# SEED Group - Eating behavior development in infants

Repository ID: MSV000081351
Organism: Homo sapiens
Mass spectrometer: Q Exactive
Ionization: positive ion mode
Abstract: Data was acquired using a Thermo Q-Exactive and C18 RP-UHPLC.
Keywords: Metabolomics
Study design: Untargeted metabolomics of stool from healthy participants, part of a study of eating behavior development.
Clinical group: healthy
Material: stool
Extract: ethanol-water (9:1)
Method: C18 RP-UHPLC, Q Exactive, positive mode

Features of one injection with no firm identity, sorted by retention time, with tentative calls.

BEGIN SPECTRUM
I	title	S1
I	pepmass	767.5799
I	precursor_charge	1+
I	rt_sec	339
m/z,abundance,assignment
81.0699,8,C6H9+
83.0856,3,
93.0697,3,
95.0854,7,C7H11+
105.0698,3,
107.0854,5,C8H11+
109.1010,5,C8H13+
119.0854,4,
121.1011,6,C9H13+
133.1010,5,C10H13+
135.1166,11,C10H15+
147.1167,8,C11H15+
149.1323,9,C11H17+
159.1166,2,
161.1324,11,C12H17+
163.1480,5,C12H19+
175.1479,10,C13H19+
181.1221,5,C11H17O2+
189.1636,6,C14H21+
193.1220,3,
195.1377,6,C12H19O2+
201.1635,7,C15H21+
203.1793,3,
207.1378,3,
215.1794,9,C16H23+
221.1535,5,C14H21O2+
229.1949,4,C17H25+
243.2104,5,C18H27+
247.1688,5,C16H23O2+
257.2260,4,
261.1842,3,
275.1997,6,C18H27O2+
321.2572,4,C24H33+
339.2683,7,C24H35O+
357.2787,100,C24H37O2+
358.2820,10,
END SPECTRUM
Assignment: [M+H]+ of C48H78O7; a weak lead is CC(CCC(=O)OC1CCC2(C)C(CCC3C2CC(O)C2(C)C(C(C)CCC(=O)O)CCC32)C1)C1CCC2C3CCC4CC(O)CCC4(C)C3CC(O)C12C or something close to it. Class: Steroids and steroid derivatives. (p = 0.51)

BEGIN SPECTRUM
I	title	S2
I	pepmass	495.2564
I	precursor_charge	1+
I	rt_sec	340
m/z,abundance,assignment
67.0545,5,C5H7+
69.0701,4,C5H9+
79.0543,7,C6H7+
81.0700,16,C6H9+
85.0648,4,C5H9O+
91.0541,6,C7H7+
93.0698,11,C7H9+
95.0854,16,C7H11+
99.0803,4,C6H11O+
105.0698,11,C8H9+
107.0854,10,C8H11+
109.1010,8,C8H13+
119.0854,19,C9H11+
121.1011,9,C9H13+
131.0853,8,C10H11+
133.1011,18,C10H13+
135.1167,9,C10H15+
145.1009,13,C11H13+
147.1167,9,C11H15+
149.1325,4,C11H17+
159.1167,13,C12H15+
161.1327,4,C12H17+
165.0908,17,C10H13O2+
173.1323,8,C13H17+
175.1480,24,C13H19+
205.1223,4,C13H17O2+
215.1790,12,C16H23+
233.1895,4,C16H25O+
255.1722,5,C16H24NaO+
315.1925,24,C18H28NaO3+
375.2139,37,C20H32NaO5+
376.2163,4,
431.2466,4,
435.2348,60,C22H36NaO7+
436.2381,7,
495.2558,100,precursor
END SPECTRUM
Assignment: Ion C24H40NaO9+, likely [M+Na]+ of C24H40O9; structure open. (p = 0.78)

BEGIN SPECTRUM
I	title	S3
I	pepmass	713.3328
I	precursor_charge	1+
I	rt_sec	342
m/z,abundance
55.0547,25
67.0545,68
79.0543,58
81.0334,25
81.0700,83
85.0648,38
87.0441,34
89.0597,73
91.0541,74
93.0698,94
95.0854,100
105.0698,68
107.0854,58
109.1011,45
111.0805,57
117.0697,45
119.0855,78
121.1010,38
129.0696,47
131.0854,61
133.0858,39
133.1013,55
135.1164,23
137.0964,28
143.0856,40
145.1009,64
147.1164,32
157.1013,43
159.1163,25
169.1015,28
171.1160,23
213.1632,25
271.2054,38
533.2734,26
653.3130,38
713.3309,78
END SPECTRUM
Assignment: Formula candidates: C30H53N2O17+ (100% of fragment height); C42H49O10+ (100% of fragment height). Neutral losses: C2H4O2 to 653.3130. Small ions: 171.1160 C13H15+, 169.1015 C13H13+, 159.1163 C12H15+, 157.1013 C12H13+, 147.1164 C11H15+, 145.1009 C11H13+, 143.0856 C11H11+, 137.0964 C9H13O+, 135.1164 C10H15+, 133.1013 C10H13+, 133.0858 C6H13O3+, 131.0854 C10H11+, 129.0696 C10H9+, 121.1010 C9H13+, 119.0855 C9H11+, 117.0697 C9H9+, 111.0805 C7H11O+, 109.1011 C8H13+, 107.0854 C8H11+, 105.0698 C8H9+, 95.0854 C7H11+, 93.0698 C7H9+, 91.0541 C7H7+, 89.0597 C4H9O2+, 87.0441 C4H7O2+, 85.0648 C5H9O+, 81.0700 C6H9+, 81.0334 C5H5O+, 79.0543 C6H7+, 67.0545 C5H7+, 55.0547 C4H7+. Often a marker: 133.0858 (polyethylene glycol unit), 91.0541 (benzyl or tropylium), 89.0597 (polyethylene glycol unit); isomers are possible.

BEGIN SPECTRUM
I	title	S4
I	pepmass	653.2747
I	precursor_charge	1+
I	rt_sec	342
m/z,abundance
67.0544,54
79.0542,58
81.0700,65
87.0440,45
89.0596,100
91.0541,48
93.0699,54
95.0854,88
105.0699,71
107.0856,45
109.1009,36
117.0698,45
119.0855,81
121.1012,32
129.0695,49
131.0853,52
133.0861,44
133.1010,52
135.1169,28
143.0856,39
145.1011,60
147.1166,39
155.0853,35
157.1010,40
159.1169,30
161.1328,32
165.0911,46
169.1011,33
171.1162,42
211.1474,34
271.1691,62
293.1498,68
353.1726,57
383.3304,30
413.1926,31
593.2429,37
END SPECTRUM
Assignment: Small ions: 171.1162 C13H15+, 169.1011 C13H13+, 161.1328 C12H17+, 159.1169 C12H15+, 157.1010 C12H13+, 155.0853 C12H11+, 147.1166 C11H15+, 145.1011 C11H13+, 143.0856 C11H11+, 135.1169 C10H15+, 133.1010 C10H13+, 133.0861 C6H13O3+, 131.0853 C10H11+, 129.0695 C10H9+, 121.1012 C9H13+, 119.0855 C9H11+, 117.0698 C9H9+, 109.1009 C8H13+, 107.0856 C8H11+, 105.0699 C8H9+, 95.0854 C7H11+, 93.0699 C7H9+, 91.0541 C7H7+, 89.0596 C4H9O2+, 87.0440 C4H7O2+, 81.0700 C6H9+, 79.0542 C6H7+, 67.0544 C5H7+. Often a marker: 133.0861 (polyethylene glycol unit), 91.0541 (benzyl or tropylium), 89.0596 (polyethylene glycol unit); isomers are possible.

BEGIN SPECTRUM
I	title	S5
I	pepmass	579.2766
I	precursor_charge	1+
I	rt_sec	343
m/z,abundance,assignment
67.0545,34,C5H7+
79.0544,31,C6H7+
81.0700,61,C6H9+
87.0440,24,C4H7O2+
89.0596,45,C4H9O2+
91.0541,38,C7H7+
93.0698,52,C7H9+
95.0855,65,C7H11+
105.0698,41,C8H9+
107.0855,43,C8H11+
109.1013,37,C8H13+
117.0697,29,C9H9+
119.0855,58,C9H11+
121.1010,43,C9H13+
131.0853,48,C10H11+
133.0858,22,C6H13O3+
133.1011,45,C10H13+
135.1167,27,C10H15+
145.1011,63,C11H13+
147.0805,22,C10H11O+
147.1167,36,C11H15+
149.1323,23,C11H17+
159.1168,52,C12H15+
161.1333,22,C12H17+
173.1325,41,C13H17+
195.0025,45,
199.1481,22,C15H19+
201.1639,97,C15H21+
202.1666,25,
261.1845,35,C17H25O2+
267.1220,32,C14H19O5+
339.1922,30,C20H28NaO3+
399.2140,38,C22H32NaO5+
459.2339,48,C24H36NaO7+
519.2556,68,C26H40NaO9+
579.2739,100,precursor
END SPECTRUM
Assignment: Ion formula probably C28H44NaO11+. (p = 0.59)

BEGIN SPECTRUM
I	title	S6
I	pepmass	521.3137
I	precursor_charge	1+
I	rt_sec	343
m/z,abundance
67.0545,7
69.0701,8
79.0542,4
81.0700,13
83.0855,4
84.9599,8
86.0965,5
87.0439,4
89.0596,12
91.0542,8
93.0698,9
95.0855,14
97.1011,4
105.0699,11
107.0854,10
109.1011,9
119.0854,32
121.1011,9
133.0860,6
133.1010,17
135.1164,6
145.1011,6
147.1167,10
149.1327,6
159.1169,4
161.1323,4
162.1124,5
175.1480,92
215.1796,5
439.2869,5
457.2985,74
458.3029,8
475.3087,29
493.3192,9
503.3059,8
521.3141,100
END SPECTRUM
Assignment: Formula candidates: C27H45N4O4S+ (96% of fragment height); C29H46ClN2O4+ (93% of fragment height). Neutral losses: CH2O2 to 475.3087, CH2O2 + H2O to 457.2985. Small ions: 162.1124 C7H16NO3+, 149.1327 C11H17+, 147.1167 C11H15+, 145.1011 C11H13+, 135.1164 C10H15+, 133.1010 C10H13+, 133.0860 C6H13O3+, 121.1011 C9H13+, 119.0854 C9H11+, 109.1011 C8H13+, 107.0854 C8H11+, 105.0699 C8H9+, 95.0855 C7H11+, 93.0698 C7H9+, 91.0542 C7H7+, 89.0596 C4H9O2+, 86.0965 C5H12N+, 81.0700 C6H9+, 69.0701 C5H9+, 67.0545 C5H7+.

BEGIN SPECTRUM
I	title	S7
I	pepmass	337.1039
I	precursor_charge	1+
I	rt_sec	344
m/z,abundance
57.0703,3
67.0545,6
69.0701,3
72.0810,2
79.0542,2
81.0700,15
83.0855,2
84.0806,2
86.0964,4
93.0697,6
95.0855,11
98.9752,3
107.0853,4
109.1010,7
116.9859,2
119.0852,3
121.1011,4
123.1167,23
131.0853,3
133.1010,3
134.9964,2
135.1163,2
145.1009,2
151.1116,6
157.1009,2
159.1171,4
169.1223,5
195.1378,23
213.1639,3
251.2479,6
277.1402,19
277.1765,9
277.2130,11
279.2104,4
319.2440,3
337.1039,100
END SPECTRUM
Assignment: Small ions: 169.1223 C10H17O2+, 159.1171 C12H15+, 157.1009 C12H13+, 151.1116 C10H15O+, 145.1009 C11H13+, 135.1163 C10H15+, 133.1010 C10H13+, 131.0853 C10H11+, 123.1167 C9H15+, 121.1011 C9H13+, 119.0852 C9H11+, 109.1010 C8H13+, 107.0853 C8H11+, 95.0855 C7H11+, 93.0697 C7H9+, 86.0964 C5H12N+, 84.0806 C5H10N+, 83.0855 C6H11+, 81.0700 C6H9+, 79.0542 C6H7+, 72.0810 C4H10N+, 69.0701 C5H9+, 67.0545 C5H7+, 57.0703 C4H9+. Often a marker: 86.0964 (leucine or isoleucine immonium); isomers are possible.

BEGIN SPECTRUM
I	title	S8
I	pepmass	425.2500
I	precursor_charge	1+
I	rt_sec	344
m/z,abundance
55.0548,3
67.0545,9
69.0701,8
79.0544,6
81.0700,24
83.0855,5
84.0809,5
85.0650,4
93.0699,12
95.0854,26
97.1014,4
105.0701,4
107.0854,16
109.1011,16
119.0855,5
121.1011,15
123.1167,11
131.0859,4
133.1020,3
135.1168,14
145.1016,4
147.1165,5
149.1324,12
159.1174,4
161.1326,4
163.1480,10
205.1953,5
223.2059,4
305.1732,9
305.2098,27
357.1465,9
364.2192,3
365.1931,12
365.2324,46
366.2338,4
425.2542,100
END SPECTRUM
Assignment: Small ions: 163.1480 C12H19+, 161.1326 C12H17+, 159.1174 C12H15+, 149.1324 C11H17+, 147.1165 C11H15+, 145.1016 C11H13+, 135.1168 C10H15+, 131.0859 C10H11+, 123.1167 C9H15+, 121.1011 C9H13+, 119.0855 C9H11+, 109.1011 C8H13+, 107.0854 C8H11+, 105.0701 C8H9+, 97.1014 C7H13+, 95.0854 C7H11+, 93.0699 C7H9+, 85.0650 C5H9O+, 84.0809 C5H10N+, 83.0855 C6H11+, 81.0700 C6H9+, 79.0544 C6H7+, 69.0701 C5H9+, 67.0545 C5H7+, 55.0548 C4H7+.

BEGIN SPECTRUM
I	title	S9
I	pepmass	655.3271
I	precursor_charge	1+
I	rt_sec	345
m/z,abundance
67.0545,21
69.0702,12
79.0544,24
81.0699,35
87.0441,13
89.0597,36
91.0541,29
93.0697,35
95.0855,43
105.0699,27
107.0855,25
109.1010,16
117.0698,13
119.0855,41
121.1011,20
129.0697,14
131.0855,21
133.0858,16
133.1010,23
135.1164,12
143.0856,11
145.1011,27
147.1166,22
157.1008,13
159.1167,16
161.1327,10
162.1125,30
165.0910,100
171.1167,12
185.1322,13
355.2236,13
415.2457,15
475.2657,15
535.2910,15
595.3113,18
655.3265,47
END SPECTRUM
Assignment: Formula candidates: C28H51N2O15+ (96% of fragment height). Neutral losses: C6H12O6 to 475.2657. Small ions: 171.1167 C13H15+, 162.1125 C7H16NO3+, 161.1327 C12H17+, 159.1167 C12H15+, 157.1008 C12H13+, 147.1166 C11H15+, 145.1011 C11H13+, 143.0856 C11H11+, 135.1164 C10H15+, 133.1010 C10H13+, 133.0858 C6H13O3+, 131.0855 C10H11+, 129.0697 C10H9+, 121.1011 C9H13+, 119.0855 C9H11+, 117.0698 C9H9+, 109.1010 C8H13+, 107.0855 C8H11+, 105.0699 C8H9+, 95.0855 C7H11+, 93.0697 C7H9+, 91.0541 C7H7+, 89.0597 C4H9O2+, 87.0441 C4H7O2+, 81.0699 C6H9+, 79.0544 C6H7+, 69.0702 C5H9+, 67.0545 C5H7+. Often a marker: 133.0858 (polyethylene glycol unit), 91.0541 (benzyl or tropylium), 89.0597 (polyethylene glycol unit); isomers are possible.

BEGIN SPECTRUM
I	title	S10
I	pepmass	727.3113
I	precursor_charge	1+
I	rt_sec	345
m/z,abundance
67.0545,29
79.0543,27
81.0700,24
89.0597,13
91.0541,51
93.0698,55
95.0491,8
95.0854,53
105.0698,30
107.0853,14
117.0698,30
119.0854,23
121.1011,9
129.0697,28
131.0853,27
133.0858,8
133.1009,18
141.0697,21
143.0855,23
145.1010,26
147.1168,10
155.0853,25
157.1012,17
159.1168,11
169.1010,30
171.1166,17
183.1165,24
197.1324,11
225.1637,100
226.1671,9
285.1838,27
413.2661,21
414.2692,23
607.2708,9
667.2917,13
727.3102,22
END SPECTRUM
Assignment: Formula candidates: C30H51N2O18+ (100% of fragment height). Under C30H51N2O18+: peaks explained: 667.2917 C28H47N2O16+, 607.2708 C26H43N2O14+, 414.2692 C18H40NO9+, 413.2661 C21H37N2O6+, 285.1838 C19H25O2+, 225.1637 C17H21+, 197.1324 C15H17+, 183.1165 C14H15+, 171.1166 C13H15+, 169.1010 C13H13+, 159.1168 C12H15+, 157.1012 C12H13+, 155.0853 C12H11+, 147.1168 C11H15+, 145.1010 C11H13+, 143.0855 C11H11+, 141.0697 C11H9+, 133.1009 C10H13+, 133.0858 C6H13O3+, 131.0853 C10H11+, 129.0697 C10H9+, 121.1011 C9H13+, 119.0854 C9H11+, 117.0698 C9H9+, 107.0853 C8H11+, 105.0698 C8H9+, 95.0854 C7H11+, 95.0491 C6H7O+, 93.0698 C7H9+, 91.0541 C7H7+, 89.0597 C4H9O2+, 81.0700 C6H9+, 79.0543 C6H7+, 67.0545 C5H7+. Neutral losses: C2H4O2 to 667.2917.

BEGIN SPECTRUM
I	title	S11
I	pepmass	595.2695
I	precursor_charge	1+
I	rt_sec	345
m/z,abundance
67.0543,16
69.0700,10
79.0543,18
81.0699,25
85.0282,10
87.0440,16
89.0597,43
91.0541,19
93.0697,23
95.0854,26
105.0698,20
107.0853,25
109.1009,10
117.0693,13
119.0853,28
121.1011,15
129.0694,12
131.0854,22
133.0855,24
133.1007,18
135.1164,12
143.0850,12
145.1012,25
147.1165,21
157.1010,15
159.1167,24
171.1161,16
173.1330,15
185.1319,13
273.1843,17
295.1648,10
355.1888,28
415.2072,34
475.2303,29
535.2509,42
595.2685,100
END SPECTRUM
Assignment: Formula candidates: C25H43N2O14+ (100% of fragment height). Neutral losses: C6H12O6 to 415.2072. Small ions: 173.1330 C13H17+, 171.1161 C13H15+, 159.1167 C12H15+, 157.1010 C12H13+, 147.1165 C11H15+, 145.1012 C11H13+, 143.0850 C11H11+, 135.1164 C10H15+, 133.1007 C10H13+, 131.0854 C10H11+, 129.0694 C10H9+, 121.1011 C9H13+, 119.0853 C9H11+, 117.0693 C9H9+, 109.1009 C8H13+, 107.0853 C8H11+, 105.0698 C8H9+, 95.0854 C7H11+, 93.0697 C7H9+, 91.0541 C7H7+, 89.0597 C4H9O2+, 87.0440 C4H7O2+, 85.0282 C4H5O2+, 81.0699 C6H9+, 79.0543 C6H7+, 69.0700 C5H9+, 67.0543 C5H7+. Often a marker: 91.0541 (benzyl or tropylium), 89.0597 (polyethylene glycol unit); isomers are possible.

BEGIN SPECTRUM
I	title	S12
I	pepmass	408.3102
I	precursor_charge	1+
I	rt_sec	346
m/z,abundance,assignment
81.0700,4,
93.0698,3,
95.0853,4,
105.0698,3,
107.0854,5,C8H11+
109.1011,4,
119.0854,3,
121.1011,4,C9H13+
131.0854,2,
133.1009,4,C10H13+
135.1166,3,
145.1011,4,C11H13+
147.1167,5,C11H15+
149.1325,2,
159.1168,7,C12H15+
161.1324,3,
173.1322,3,
185.1322,2,
187.1481,3,
199.1480,3,
201.1637,2,
213.1637,7,C16H21+
217.1589,3,
227.1794,5,
241.1945,3,
243.1741,6,
247.1680,2,
279.2101,3,
319.2419,8,C24H31+
337.2520,38,C24H33O+
338.2553,5,
355.2631,100,C24H35O2+
356.2666,14,
373.2736,24,C24H37O3+
374.2780,3,
END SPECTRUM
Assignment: [M+NH4]+ of C24H38O4; a weak lead is 7alpha-hydroxy-3-oxo-5beta-cholan-24-oate, CC(CCC(=O)O)C1CCC2C3C(O)CC4CC(=O)CCC4(C)C3CCC12C or something close to it. Class: Steroids and steroid derivatives. (p = 0.68).
Ranked candidates for C24H38O4 [M+NH4]+: Apocholic acid, CC(CCC(=O)O)C1CCC2=C3CCC4CC(O)CCC4(C)C3CC(O)C21C: 0.30; 7alpha-hydroxy-3-oxo-5beta-cholan-24-oate, CC(CCC(=O)O)C1CCC2C3C(O)CC4CC(=O)CCC4(C)C3CCC12C: 0.12; none of these: 0.58

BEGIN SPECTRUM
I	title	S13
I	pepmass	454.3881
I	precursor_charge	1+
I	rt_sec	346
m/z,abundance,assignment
67.0544,5,C5H7+
69.0701,5,C5H9+
81.0700,19,C6H9+
83.0855,6,C6H11+
93.0698,6,C7H9+
95.0854,17,C7H11+
107.0854,11,C8H11+
109.1011,19,C8H13+
119.0854,6,C9H11+
121.1011,11,C9H13+
123.1167,8,C9H15+
127.1116,7,C8H15O+
133.1011,7,C10H13+
135.1167,12,C10H15+
147.1165,10,C11H15+
149.1325,10,C11H17+
155.0103,10,
159.1168,7,C12H15+
161.1324,12,C12H17+
163.1482,8,C12H19+
173.1325,5,C13H17+
175.1481,9,C13H19+
187.1479,5,C14H19+
189.1637,7,C14H21+
199.1690,14,C12H23O2+
201.1635,8,C15H21+
203.1794,9,C15H23+
215.1794,11,C16H23+
255.2102,10,
257.2260,7,
283.2408,5,
365.3202,38,C27H41+
366.3239,5,
383.3307,100,C27H43O+
384.3341,14,
401.3415,10,C27H45O2+
END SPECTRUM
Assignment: [M+NH4]+ of C27H48O4; probably 5beta-cholestane-3alpha,7alpha,12alpha,26-tetrol, CC(CO)CCCC(C)C1CCC2C3C(O)CC4CC(O)CCC4(C)C3CC(O)C12C or a near isomer. Class: Steroids and steroid derivatives. (p = 0.86).
Ranked candidates for C27H48O4 [M+NH4]+: Cholestane-3,7,12,25-tetrol, CC(CCCC(C)(C)O)C1CCC2C3C(O)CC4CC(O)CCC4(C)C3CC(O)C12C: 0.11; 5beta-cholestane-3alpha,7alpha,12alpha,26-tetrol, CC(CO)CCCC(C)C1CCC2C3C(O)CC4CC(O)CCC4(C)C3CC(O)C12C: 0.08; 5beta-cholestane-3alpha,7alpha,12alpha,24-tetrol, CC(C)C(O)CCC(C)C1CCC2C3C(O)CC4CC(O)CCC4(C)C3CC(O)C12C: 0.05; 5beta-Cholestane-3alpha,7alpha,12alpha,23-tetrol, CC(C)CC(O)CC(C)C1CCC2C3C(O)CC4CC(O)CCC4(C)C3CC(O)C12C: 0.03; none of these: 0.73

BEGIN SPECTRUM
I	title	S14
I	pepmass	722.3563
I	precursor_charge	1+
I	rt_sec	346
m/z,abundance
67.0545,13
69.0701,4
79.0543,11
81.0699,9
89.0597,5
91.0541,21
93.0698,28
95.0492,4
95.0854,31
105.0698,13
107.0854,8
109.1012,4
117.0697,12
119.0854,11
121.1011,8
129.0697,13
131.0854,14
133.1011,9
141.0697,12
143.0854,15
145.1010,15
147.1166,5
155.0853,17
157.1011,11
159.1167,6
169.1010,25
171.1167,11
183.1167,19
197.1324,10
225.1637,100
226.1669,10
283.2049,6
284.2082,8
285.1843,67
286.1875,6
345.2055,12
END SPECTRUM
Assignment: Formula candidates: C33H56NO16+ (100% of fragment height). Small ions: 171.1167 C13H15+, 169.1010 C13H13+, 159.1167 C12H15+, 157.1011 C12H13+, 155.0853 C12H11+, 145.1010 C11H13+, 143.0854 C11H11+, 141.0697 C11H9+, 133.1011 C10H13+, 131.0854 C10H11+, 129.0697 C10H9+, 121.1011 C9H13+, 119.0854 C9H11+, 117.0697 C9H9+, 107.0854 C8H11+, 105.0698 C8H9+, 95.0854 C7H11+, 93.0698 C7H9+, 91.0541 C7H7+, 81.0699 C6H9+, 79.0543 C6H7+, 67.0545 C5H7+. Often a marker: 91.0541 (benzyl or tropylium); isomers are possible.

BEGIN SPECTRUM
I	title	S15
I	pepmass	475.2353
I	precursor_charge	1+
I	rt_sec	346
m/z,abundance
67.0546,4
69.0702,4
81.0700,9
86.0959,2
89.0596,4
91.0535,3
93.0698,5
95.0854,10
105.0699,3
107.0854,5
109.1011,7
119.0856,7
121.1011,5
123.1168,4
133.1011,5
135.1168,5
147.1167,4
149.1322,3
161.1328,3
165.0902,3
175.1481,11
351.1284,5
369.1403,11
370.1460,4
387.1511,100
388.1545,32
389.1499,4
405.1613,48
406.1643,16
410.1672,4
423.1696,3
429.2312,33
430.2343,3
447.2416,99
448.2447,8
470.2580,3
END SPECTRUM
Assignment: Neutral losses: CO to 447.2416, CH2O2 to 429.2312. Small ions: 133.1011 C10H13+, 119.0856 C9H11+, 109.1011 C8H13+, 95.0854 C7H11+, 93.0698 C7H9+, 81.0700 C6H9+.

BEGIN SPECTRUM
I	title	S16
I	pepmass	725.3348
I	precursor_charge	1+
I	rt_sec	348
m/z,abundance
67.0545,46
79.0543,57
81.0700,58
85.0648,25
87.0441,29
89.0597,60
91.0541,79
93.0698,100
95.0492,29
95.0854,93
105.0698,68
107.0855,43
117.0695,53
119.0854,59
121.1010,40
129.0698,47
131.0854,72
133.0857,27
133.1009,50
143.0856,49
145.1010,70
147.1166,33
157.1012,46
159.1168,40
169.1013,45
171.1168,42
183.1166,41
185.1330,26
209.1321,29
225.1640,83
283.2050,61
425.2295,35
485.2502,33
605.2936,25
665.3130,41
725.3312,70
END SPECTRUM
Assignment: Formula candidates: C29H58O18P+ (100% of fragment height); C36H53O15+ (100% of fragment height); C31H53N2O17+ (100% of fragment height). Neutral losses: C2H4O2 to 665.3130. Small ions: 171.1168 C13H15+, 169.1013 C13H13+, 159.1168 C12H15+, 157.1012 C12H13+, 147.1166 C11H15+, 145.1010 C11H13+, 143.0856 C11H11+, 133.1009 C10H13+, 133.0857 C6H13O3+, 131.0854 C10H11+, 129.0698 C10H9+, 121.1010 C9H13+, 119.0854 C9H11+, 117.0695 C9H9+, 107.0855 C8H11+, 105.0698 C8H9+, 95.0854 C7H11+, 95.0492 C6H7O+, 93.0698 C7H9+, 91.0541 C7H7+, 89.0597 C4H9O2+, 87.0441 C4H7O2+, 85.0648 C5H9O+, 81.0700 C6H9+, 79.0543 C6H7+, 67.0545 C5H7+. Often a marker: 133.0857 (polyethylene glycol unit), 91.0541 (benzyl or tropylium), 89.0597 (polyethylene glycol unit); isomers are possible.
